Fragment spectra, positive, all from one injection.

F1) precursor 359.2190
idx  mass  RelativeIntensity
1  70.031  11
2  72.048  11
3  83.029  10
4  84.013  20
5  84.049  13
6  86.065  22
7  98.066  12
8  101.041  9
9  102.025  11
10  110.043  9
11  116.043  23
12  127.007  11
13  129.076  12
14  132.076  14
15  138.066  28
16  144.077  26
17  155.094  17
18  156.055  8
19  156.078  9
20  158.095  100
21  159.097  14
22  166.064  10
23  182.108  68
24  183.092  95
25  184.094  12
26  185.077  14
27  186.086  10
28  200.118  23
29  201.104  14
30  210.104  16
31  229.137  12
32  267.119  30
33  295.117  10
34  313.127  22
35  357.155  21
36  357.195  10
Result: Fragments with one fitting formula: 156.055 C9H6N3+, 138.066 C6H8N3O+. RT = 130 s

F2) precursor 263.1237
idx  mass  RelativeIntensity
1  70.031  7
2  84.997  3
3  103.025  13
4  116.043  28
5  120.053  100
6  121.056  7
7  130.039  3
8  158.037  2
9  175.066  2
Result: Ranked ion formulas (unconfirmed): C10H19N2O6+ 0.22. RT = 132 s

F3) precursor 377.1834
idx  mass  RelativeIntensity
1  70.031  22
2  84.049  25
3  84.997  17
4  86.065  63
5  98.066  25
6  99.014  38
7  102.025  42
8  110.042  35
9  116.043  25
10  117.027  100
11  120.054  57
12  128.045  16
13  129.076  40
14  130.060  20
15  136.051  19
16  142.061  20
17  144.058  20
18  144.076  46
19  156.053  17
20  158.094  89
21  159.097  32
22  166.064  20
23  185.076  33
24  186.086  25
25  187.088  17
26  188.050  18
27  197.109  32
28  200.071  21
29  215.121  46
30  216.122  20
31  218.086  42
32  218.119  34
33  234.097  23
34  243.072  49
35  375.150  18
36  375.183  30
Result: Best ion formula, uncertain: C21H26N2NaO3+. A better scan would help confirm this. RT = 157 s

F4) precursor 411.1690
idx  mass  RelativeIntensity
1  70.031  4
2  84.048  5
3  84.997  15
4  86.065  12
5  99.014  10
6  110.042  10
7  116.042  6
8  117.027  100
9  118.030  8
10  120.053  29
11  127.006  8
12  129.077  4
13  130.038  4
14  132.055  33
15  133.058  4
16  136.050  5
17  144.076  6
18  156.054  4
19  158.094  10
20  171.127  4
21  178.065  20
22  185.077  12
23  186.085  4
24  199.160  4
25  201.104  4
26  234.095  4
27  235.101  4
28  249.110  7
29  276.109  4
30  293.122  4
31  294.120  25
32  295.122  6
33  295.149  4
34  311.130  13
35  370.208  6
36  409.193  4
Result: Fragments with one fitting formula: 144.076 C5H10N3O2+, 132.055 C7H6N3+. RT = 159 s

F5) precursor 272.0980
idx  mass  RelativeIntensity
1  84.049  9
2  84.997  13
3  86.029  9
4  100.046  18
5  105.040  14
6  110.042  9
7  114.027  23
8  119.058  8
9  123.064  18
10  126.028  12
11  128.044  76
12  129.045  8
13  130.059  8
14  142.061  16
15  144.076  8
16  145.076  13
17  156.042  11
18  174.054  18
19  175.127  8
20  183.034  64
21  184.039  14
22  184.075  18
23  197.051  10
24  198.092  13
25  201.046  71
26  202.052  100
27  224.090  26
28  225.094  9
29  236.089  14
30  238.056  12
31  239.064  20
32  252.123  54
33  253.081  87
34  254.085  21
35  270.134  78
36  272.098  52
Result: Fragments with one fitting formula: 145.076 C9H9N2+, 142.061 C5H8N3O2+. RT = 160 s

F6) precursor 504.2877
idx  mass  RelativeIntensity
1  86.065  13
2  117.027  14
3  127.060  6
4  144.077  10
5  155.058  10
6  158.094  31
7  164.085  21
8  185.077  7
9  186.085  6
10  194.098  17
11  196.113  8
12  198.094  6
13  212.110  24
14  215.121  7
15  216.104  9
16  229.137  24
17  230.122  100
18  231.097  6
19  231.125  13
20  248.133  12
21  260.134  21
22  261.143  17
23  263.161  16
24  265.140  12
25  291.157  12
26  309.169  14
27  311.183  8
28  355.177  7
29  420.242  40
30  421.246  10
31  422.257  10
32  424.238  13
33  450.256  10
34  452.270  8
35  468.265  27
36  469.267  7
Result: Neutral losses: 2 H2O to 468.265, 3 H2O to 450.256. Fragments with one fitting formula: 144.077 C5H10N3O2+. RT = 167 s

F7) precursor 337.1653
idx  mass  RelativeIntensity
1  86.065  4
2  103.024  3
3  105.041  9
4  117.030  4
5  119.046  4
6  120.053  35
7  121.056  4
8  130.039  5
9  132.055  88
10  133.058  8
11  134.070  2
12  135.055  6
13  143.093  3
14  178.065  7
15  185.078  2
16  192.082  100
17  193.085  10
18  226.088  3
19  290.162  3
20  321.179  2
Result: Fragments with one fitting formula: 132.055 C7H6N3+, 130.039 C7H4N3+. RT = 175 s

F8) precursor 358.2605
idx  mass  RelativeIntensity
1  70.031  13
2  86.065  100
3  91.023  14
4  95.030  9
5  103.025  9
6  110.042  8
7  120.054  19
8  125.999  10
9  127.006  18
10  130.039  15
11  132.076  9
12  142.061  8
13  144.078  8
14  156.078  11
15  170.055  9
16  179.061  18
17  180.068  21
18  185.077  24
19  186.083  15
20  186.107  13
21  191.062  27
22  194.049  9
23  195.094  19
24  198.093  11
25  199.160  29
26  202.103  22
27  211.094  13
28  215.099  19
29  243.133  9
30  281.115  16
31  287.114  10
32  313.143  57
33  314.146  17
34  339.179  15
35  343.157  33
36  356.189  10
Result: Fragments with one fitting formula: 142.061 C5H8N3O2+. RT = 178 s

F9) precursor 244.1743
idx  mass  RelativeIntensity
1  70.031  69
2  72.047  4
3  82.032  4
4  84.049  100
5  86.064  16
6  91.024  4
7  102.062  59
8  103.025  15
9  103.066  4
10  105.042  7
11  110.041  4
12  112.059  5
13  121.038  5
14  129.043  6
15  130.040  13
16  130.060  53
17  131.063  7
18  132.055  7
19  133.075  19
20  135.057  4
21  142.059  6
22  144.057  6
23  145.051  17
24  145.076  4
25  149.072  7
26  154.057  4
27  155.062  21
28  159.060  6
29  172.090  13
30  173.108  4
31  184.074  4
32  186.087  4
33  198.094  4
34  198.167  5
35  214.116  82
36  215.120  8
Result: No confident match or formula. RT = 178 s

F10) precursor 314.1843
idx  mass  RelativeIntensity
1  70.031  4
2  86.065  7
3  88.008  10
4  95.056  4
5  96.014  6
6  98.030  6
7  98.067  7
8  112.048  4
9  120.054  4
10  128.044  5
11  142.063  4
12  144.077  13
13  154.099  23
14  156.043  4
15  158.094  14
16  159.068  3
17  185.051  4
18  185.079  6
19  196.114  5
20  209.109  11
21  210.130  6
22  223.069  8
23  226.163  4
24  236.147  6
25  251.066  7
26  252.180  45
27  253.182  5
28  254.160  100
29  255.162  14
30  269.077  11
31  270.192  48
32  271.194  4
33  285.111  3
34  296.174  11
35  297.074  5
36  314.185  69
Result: Neutral losses: H2O to 296.174. Fragments with one fitting formula: 144.077 C5H10N3O2+. RT = 179 s

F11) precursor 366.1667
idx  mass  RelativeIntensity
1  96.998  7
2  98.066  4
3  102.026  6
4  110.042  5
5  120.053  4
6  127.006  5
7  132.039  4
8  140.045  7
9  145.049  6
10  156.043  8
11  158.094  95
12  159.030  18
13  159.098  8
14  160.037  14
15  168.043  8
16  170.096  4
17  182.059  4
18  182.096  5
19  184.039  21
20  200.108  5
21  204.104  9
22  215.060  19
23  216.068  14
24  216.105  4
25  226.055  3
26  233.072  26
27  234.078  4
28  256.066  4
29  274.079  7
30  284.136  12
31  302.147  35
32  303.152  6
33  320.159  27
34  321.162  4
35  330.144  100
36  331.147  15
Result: Neutral losses: 2 H2O to 330.144, CH2O2 to 320.159. Fragments with one fitting formula: 140.045 C5H6N3O2+. RT = 181 s

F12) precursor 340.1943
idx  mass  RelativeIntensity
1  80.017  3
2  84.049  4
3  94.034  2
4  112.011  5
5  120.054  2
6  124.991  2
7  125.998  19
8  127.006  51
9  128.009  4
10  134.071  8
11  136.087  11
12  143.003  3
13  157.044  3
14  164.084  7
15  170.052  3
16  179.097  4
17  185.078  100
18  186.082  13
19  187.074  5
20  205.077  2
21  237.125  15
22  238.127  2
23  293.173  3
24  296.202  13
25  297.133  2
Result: Fragments with one fitting formula: 136.087 C7H10N3+, 134.071 C7H8N3+. RT = 181 s

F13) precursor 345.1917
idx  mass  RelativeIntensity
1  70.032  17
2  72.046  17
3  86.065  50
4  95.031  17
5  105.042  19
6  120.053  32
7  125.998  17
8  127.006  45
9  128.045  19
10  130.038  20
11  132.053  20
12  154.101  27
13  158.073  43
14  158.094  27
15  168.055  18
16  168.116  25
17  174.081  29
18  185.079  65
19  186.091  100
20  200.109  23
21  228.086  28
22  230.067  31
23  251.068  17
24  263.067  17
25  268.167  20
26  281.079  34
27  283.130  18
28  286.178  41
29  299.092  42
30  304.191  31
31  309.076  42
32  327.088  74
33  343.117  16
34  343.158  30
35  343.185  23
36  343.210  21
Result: Fragments with one fitting formula: 168.055 C10H6N3+. RT = 185 s

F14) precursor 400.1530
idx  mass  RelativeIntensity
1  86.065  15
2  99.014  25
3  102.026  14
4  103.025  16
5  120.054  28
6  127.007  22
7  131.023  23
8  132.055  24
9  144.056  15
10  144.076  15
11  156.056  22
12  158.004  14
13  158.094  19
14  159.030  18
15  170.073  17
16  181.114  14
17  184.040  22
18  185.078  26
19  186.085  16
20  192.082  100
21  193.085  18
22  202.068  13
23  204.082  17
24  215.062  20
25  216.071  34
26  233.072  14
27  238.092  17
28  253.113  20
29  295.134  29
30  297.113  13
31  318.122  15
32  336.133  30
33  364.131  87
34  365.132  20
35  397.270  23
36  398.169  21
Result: Neutral losses: 2 H2O to 364.131. Fragments with one fitting formula: 144.076 C5H10N3O2+. RT = 186 s

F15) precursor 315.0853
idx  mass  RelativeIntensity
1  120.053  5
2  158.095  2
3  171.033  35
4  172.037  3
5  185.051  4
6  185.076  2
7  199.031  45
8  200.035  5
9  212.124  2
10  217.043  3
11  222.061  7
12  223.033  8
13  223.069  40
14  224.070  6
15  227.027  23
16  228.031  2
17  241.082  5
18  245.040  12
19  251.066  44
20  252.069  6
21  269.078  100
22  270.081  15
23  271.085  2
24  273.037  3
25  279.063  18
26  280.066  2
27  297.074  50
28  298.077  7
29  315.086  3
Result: Best ion formula, uncertain: C17H15O6+. Some main peaks are unassigned, so the spectrum may be mixed. RT = 191 s

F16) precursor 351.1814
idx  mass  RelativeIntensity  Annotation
1  105.041  6
2  117.029  2
3  119.046  3
4  120.053  3
5  130.039  3
6  132.055  66  C7H6N3+
7  133.059  6
8  135.055  6  C7H7N2O+
9  192.082  100  C14H10N+
10  193.085  10
Result: Best ion formula, uncertain: C20H23N4O2+. (p = 0.62). RT = 192 s.
Chance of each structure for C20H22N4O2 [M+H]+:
- Romergoline, CN1CC(CN2CC(=O)NC(=O)C2)C=C2c3cccc4[nH]cc(c34)CC21 (0.33)
- none of these (0.67)

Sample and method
Source: Aspropaxillus giganteus
Instrument: impact HD
Run details: material: mushroom fruiting body tissue; extract: methanol; setting: wild collected, mushroom festival, rural
Dataset: Mount Pisgah Mushrooms 2019 Samples
